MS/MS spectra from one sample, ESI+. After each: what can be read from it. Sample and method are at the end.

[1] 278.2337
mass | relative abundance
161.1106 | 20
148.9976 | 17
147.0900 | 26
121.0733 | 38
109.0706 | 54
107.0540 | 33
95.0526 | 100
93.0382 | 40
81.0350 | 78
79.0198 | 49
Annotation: No formula scored well. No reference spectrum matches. RT 340 s.

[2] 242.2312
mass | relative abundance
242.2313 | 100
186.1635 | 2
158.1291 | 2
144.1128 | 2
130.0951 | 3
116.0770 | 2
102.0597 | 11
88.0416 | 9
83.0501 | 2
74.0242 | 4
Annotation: No formula scored well. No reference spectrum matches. RT 354 s.

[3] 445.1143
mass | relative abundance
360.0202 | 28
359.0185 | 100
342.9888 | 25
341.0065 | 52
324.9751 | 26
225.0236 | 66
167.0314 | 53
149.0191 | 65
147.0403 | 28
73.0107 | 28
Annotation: Candidate ion formulas, none certain: C14H25N2O12S+, score 0.08. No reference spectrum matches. RT 502 s.

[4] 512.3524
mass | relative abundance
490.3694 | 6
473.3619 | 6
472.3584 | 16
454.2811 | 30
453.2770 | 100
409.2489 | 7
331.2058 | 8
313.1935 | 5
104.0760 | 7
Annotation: Precursor loses C3H9N to 453.2770. Candidate ion formulas, none certain: C28H51NO5P+, score 0.13. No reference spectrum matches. RT 319 s.

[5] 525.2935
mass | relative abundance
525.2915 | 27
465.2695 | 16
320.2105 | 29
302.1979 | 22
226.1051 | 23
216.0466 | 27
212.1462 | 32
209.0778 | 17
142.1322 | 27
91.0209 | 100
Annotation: Precursor loses C2H4O2 to 465.2695. Fragments with one fitting formula: 142.1322 C7H16N3+. No formula scored well. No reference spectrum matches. RT 325 s.

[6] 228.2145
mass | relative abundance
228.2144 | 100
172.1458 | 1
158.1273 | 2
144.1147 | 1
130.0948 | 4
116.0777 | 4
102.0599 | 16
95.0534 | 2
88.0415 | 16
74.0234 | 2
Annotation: No formula scored well. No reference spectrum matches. RT 337 s.

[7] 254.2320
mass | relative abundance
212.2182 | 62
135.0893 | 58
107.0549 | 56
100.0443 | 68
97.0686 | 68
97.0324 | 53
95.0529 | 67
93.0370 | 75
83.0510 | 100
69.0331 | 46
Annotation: No formula scored well. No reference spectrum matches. RT 350 s.

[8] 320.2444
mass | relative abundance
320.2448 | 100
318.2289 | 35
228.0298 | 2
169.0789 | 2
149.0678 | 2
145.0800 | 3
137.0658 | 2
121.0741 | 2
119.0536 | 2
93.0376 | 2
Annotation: Candidate ion formulas, none certain: C16H34NO5+, score 0.13. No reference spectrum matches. RT 292 s.

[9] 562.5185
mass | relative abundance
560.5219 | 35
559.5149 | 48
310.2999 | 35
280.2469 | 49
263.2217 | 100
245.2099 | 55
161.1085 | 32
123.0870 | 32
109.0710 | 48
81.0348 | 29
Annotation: Fragments with one fitting formula: 81.0348 C5H5O+. No formula scored well. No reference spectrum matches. RT 551 s.

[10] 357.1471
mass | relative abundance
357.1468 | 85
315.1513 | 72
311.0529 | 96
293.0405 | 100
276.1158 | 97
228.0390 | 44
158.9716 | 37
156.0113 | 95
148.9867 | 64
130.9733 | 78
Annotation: Likely iron adduct ion: FeC15H29N2O4+. (p = 0.66). RT 250 s.

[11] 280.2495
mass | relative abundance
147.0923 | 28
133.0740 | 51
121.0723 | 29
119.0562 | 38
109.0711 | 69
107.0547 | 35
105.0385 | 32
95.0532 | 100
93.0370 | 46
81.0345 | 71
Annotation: No formula scored well. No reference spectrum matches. RT 292 s.

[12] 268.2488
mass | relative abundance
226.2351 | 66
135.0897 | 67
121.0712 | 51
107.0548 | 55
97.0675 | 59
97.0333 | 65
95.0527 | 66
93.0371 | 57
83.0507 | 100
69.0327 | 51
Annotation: Precursor loses C2H2O to 226.2351. No formula scored well. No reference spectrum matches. RT 376 s.

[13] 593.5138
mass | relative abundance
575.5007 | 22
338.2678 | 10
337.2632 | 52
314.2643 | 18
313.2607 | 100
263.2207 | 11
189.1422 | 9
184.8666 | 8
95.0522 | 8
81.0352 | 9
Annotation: Precursor loses H2O to 575.5007. Fragments with one fitting formula: 81.0352 C5H5O+. No formula scored well. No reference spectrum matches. RT 514 s.

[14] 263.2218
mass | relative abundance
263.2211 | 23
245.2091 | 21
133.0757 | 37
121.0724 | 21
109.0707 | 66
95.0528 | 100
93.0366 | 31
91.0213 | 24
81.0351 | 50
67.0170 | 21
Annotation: Precursor loses H2O to 245.2091. No formula scored well. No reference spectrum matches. RT 367 s.

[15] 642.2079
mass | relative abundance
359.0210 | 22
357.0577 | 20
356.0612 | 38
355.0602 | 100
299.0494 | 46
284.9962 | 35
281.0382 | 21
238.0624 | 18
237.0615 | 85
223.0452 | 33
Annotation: Candidate ion formulas, none certain: C28H36NO16+, score 0.32. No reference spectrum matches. RT 520 s.

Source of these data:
Sample origin: Cyanobacteria
Instrument: maXis
Sample: method: C18 reversed phase, ESI, maXis Q-TOF
Title: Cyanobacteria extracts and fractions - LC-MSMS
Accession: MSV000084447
